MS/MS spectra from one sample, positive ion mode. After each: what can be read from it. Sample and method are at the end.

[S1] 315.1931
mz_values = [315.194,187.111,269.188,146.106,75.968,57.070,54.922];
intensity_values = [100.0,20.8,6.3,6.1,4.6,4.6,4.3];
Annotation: Ion formula probably C18H28NaO3+. Observed at 374 s.
Peak assignments: m/z 57.070 C4H9+; m/z 187.111 C13H15O+; m/z 269.188 C17H26NaO+; m/z 315.194 precursor

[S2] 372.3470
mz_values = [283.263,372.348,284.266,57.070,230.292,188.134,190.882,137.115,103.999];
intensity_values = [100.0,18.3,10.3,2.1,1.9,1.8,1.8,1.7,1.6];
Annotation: Likely 2-hexadecanoyloxyethyl-(2-hydroxyethyl)-dimethylazanium, CCCCCCCCCCCCCCCC(=O)OCC[N+](C)(C)CCO or a close isomer (C22H46NO3, [M]+). Observed at 410 s.
Possible structures for C22H46NO3 [M]+ (probability): 2-hexadecanoyloxyethyl-(2-hydroxyethyl)-dimethylazanium, CCCCCCCCCCCCCCCC(=O)OCC[N+](C)(C)CCO: 0.79; none of these: 0.21
Peak assignments: m/z 283.263 C18H35O2+; m/z 372.348 precursor

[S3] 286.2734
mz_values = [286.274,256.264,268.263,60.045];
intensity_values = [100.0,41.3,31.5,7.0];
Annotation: Ion C17H36NO2+, likely [M+H]+ of C17H35NO2; structure open. Observed at 349 s.
Peak assignments: m/z 60.045 C2H6NO+; m/z 256.264 C16H34NO+; m/z 268.263 C17H34NO+; m/z 286.274 precursor

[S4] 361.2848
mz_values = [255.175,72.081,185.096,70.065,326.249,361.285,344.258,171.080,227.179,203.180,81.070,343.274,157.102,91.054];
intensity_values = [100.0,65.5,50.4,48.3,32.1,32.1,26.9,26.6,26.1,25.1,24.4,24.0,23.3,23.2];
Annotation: Mass differences fit NH3 to 344.258, H2O to 343.274, H2O + NH3 to 326.249. Ranked ion formulas (unconfirmed): C22H37N2O2+ (87% of fragment height). Top candidate: [M+H]+ of C22H36N2O2. Assuming C22H37N2O2+: fragments: 344.258 C22H34NO2+, 343.274 C22H35N2O+, 326.249 C22H32NO+, 227.179 C17H23+, 203.180 C15H23+, 185.096 C13H13O+, 171.080 C12H11O+, 157.102 C12H13+, 91.054 C7H7+, 81.070 C6H9+, 72.081 C4H10N+, 70.065 C4H8N+. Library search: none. Observed at 314 s.

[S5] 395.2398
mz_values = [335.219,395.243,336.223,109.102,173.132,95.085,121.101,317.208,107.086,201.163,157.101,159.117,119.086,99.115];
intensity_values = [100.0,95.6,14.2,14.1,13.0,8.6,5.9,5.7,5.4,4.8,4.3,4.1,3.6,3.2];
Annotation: Mass differences fit C2H4O2 to 335.219. By mass alone: 173.132 C13H17+, 121.101 C9H13+, 109.102 C8H13+, 107.086 C8H11+, 95.085 C7H11+. Ranked ion formulas (unconfirmed): C20H36NaO6+ (83% of fragment height). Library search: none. Observed at 297 s.

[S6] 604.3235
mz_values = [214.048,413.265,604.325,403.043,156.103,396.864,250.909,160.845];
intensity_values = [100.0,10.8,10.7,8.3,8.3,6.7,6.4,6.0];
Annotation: Ion C34H47NNaO7+, likely [M+Na]+ of C34H47NO7; structure open. A better scan would help confirm this. Observed at 353 s.
Possible structures for C34H47NO7 [M+Na]+ (probability): CC(CCC(=O)O)C1CCC2C3C(O)CC4CC(OC(=O)CC5C(=O)Nc6ccccc65)CCC4(C)C3CC(O)C12C (in silico): 0.10; none of these: 0.90
Peak assignments: m/z 156.103 C8H14NO2+; m/z 214.048 C10H9NNaO3+; m/z 413.265 C24H38NaO4+; m/z 604.325 precursor

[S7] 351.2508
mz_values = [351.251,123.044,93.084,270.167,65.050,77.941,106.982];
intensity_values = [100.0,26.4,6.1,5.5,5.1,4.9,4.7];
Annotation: Ion formula probably C19H36NaO4+. A better scan would help confirm this. Observed at 411 s.
Possible structures for C19H36O4 [M+Na]+ (probability): 3,9-dihexyl-2,4,8,10-tetraoxaspiro[5.5]undecane, CCCCCCC1OCC2(CO1)COC(CCCCCC)OC2: 0.15; none of these: 0.85
Peak assignments: m/z 123.044 C7H7O2+; m/z 351.251 precursor

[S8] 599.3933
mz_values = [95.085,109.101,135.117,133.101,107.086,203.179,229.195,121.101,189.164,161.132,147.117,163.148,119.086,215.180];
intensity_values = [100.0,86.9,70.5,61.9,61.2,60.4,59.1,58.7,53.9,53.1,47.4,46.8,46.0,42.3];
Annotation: [M+H-2H2O]+ of C36H58O9; a weak lead is soyasapogenol B 3-O-beta-glucuronide, CC1(C)CC(O)C2(C)CCC3(C)C(=CCC4C5(C)CCC(OC6OC(C(=O)O)C(O)C(O)C6O)C(C)(CO)C5CCC43C)C2C1 or something close to it. Observed at 297 s.
Possible structures for C36H58O9 [M+H-2H2O]+ (probability): soyasapogenol B 3-O-beta-glucuronide, CC1(C)CC(O)C2(C)CCC3(C)C(=CCC4C5(C)CCC(OC6OC(C(=O)O)C(O)C(O)C6O)C(C)(CO)C5CCC43C)C2C1: 0.24; none of these: 0.76
Peak assignments: m/z 95.085 C7H11+; m/z 107.086 C8H11+; m/z 109.101 C8H13+; m/z 119.086 C9H11+; m/z 121.101 C9H13+; m/z 133.101 C10H13+; m/z 135.117 C10H15+; m/z 147.117 C11H15+; m/z 161.132 C12H17+; m/z 163.148 C12H19+; m/z 189.164 C14H21+; m/z 203.179 C15H23+; m/z 215.180 C16H23+; m/z 229.195 C17H25+

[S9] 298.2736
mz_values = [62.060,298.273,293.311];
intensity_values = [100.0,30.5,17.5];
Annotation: Tentatively the lipid NAE 16:1 (C18H35NO2, [M+H]+). A better scan would help confirm this. Observed at 403 s.
Peak assignments: m/z 62.060 C2H8NO+; m/z 298.273 precursor

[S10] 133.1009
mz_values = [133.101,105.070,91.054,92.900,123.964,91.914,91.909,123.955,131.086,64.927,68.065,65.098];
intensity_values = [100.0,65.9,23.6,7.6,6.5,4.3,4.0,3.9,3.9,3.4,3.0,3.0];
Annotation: Ion formula C10H13+; adduct and structure open. A better scan would help confirm this. Observed at 361 s.
Possible structures (probability): 4-tert-Butylphenol, CC(C)(C)c1ccc(O)cc1 as [M+H-H2O]+: 0.16; Cuminyl alcohol, CC(C)c1ccc(CO)cc1 as [M+H-H2O]+: 0.05; 2-Methyl-1-phenylpropan-2-ol, CC(C)(O)Cc1ccccc1 as [M+H-H2O]+: 0.05; Dicyclopentadiene, C1=CC2C3C=CC(C3)C2C1 as [M+H]+: 0.04; none of these: 0.70
Peak assignments: m/z 91.054 C7H7+; m/z 105.070 C8H9+; m/z 133.101 precursor

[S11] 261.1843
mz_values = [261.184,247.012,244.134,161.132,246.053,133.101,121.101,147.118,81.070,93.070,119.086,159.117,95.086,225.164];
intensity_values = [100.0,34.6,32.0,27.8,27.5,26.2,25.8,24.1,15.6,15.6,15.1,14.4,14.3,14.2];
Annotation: Ion formula C17H25O2+; adduct and structure open. May be an in-source fragment. Observed at 345 s.
Peak assignments: m/z 81.070 C6H9+; m/z 93.070 C7H9+; m/z 95.086 C7H11+; m/z 119.086 C9H11+; m/z 121.101 C9H13+; m/z 133.101 C10H13+; m/z 147.118 C11H15+; m/z 159.117 C12H15+; m/z 161.132 C12H17+; m/z 225.164 C17H21+; m/z 261.184 precursor

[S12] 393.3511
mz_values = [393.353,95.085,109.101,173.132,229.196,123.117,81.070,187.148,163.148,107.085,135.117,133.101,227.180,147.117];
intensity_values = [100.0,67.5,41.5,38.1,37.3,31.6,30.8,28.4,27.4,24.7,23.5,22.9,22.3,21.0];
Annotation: Ion formula probably C29H45+. Observed at 316 s.
Peak assignments: m/z 81.070 C6H9+; m/z 95.085 C7H11+; m/z 107.085 C8H11+; m/z 109.101 C8H13+; m/z 123.117 C9H15+; m/z 133.101 C10H13+; m/z 135.117 C10H15+; m/z 147.117 C11H15+; m/z 163.148 C12H19+; m/z 173.132 C13H17+; m/z 187.148 C14H19+; m/z 227.180 C17H23+; m/z 229.196 C17H25+; m/z 393.353 precursor

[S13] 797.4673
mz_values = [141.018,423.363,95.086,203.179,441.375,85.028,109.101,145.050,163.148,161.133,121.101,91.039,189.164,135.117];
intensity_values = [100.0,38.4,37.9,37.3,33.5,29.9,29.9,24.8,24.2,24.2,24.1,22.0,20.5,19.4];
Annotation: [M+H]+ of C42H68O14; a weak lead is Soyasaponin III, CC1(C)CC(O)C2(C)CCC3(C)C(=CCC4C5(C)CCC(OC6OC(C(=O)O)C(O)C(O)C6OC6OC(CO)C(O)C(O)C6O)C(C)(CO)C5CCC43C)C2C1 or something close to it. Observed at 299 s.
Possible structures for C42H68O14 [M+H]+ (probability): Soyasaponin III, CC1(C)CC(O)C2(C)CCC3(C)C(=CCC4C5(C)CCC(OC6OC(C(=O)O)C(O)C(O)C6OC6OC(CO)C(O)C(O)C6O)C(C)(CO)C5CCC43C)C2C1: 0.29; none of these: 0.71
Peak assignments: m/z 85.028 C4H5O2+; m/z 91.039 C3H7O3+; m/z 95.086 C7H11+; m/z 109.101 C8H13+; m/z 121.101 C9H13+; m/z 135.117 C10H15+; m/z 141.018 C6H5O4+; m/z 145.050 C6H9O4+; m/z 161.133 C12H17+; m/z 163.148 C12H19+; m/z 189.164 C14H21+; m/z 203.179 C15H23+; m/z 423.363 C30H47O+; m/z 441.375 C30H49O2+

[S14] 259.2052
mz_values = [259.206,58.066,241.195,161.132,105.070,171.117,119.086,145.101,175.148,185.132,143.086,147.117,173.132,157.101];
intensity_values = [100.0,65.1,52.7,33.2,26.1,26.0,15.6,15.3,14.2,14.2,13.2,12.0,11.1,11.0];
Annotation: Ion formula C18H27O+; adduct and structure open. Observed at 385 s.
Peak assignments: m/z 105.070 C8H9+; m/z 119.086 C9H11+; m/z 143.086 C11H11+; m/z 145.101 C11H13+; m/z 147.117 C11H15+; m/z 157.101 C12H13+; m/z 161.132 C12H17+; m/z 171.117 C13H15+; m/z 173.132 C13H17+; m/z 175.148 C13H19+; m/z 185.132 C14H17+; m/z 241.195 C18H25+; m/z 259.206 precursor

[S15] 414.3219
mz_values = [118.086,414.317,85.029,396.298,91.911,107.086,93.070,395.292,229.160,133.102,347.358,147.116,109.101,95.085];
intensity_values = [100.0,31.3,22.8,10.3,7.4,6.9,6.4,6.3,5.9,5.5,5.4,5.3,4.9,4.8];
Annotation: Ion formula probably C23H44NO5+. Observed at 288 s.
Peak assignments: m/z 85.029 C4H5O2+; m/z 93.070 C7H9+; m/z 95.085 C7H11+; m/z 107.086 C8H11+; m/z 109.101 C8H13+; m/z 118.086 C5H12NO2+; m/z 133.102 C10H13+; m/z 147.116 C11H15+; m/z 414.317 precursor

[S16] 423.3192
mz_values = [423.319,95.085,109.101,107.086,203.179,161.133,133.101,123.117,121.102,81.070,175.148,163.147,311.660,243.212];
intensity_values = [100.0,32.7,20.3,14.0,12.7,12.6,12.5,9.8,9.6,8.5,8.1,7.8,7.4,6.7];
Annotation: Ion C22H44N2NaO4+, likely [M+Na]+ of C22H44N2O4; structure open. Another ion of the same compound would help confirm this. Observed at 289 s.
Peak assignments: m/z 81.070 C6H9+; m/z 95.085 C7H11+; m/z 107.086 C8H11+; m/z 109.101 C8H13+; m/z 121.102 C9H13+; m/z 123.117 C9H15+; m/z 133.101 C10H13+; m/z 161.133 C12H17+; m/z 163.147 C12H19+; m/z 175.148 C13H19+; m/z 203.179 C15H23+; m/z 423.319 precursor

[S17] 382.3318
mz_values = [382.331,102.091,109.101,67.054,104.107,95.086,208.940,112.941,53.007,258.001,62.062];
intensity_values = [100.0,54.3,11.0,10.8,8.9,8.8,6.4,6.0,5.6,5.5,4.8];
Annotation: Ion formula probably C23H44NO3+. Class: Fatty Acyls. Observed at 330 s.
Possible structures for C23H44NO3 [M]+ (probability): CCCCCC=CCC=CCCCCCCCC(=O)OOCC[N+](C)(C)C (in silico): 0.10; none of these: 0.90
Peak assignments: m/z 67.054 C5H7+; m/z 95.086 C7H11+; m/z 102.091 C5H12NO+; m/z 104.107 C5H14NO+; m/z 109.101 C8H13+; m/z 382.331 precursor

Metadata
Organism or sample type: Mus musculus
Instrument: Q Exactive
Social defeat: SD
Latitude and longitude as deposited: 40.10 N, 107.25 W
Material: feces
Strain: C57BL/6N
Treatment: vehicle (borate-buffered saline)
Setting: chronic disruption of rhythms
Time: day 48
Method: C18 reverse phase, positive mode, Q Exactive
Project: ONR Primary - Stool
Tags: GNPS, stool, sleep, metabolomics
MassIVE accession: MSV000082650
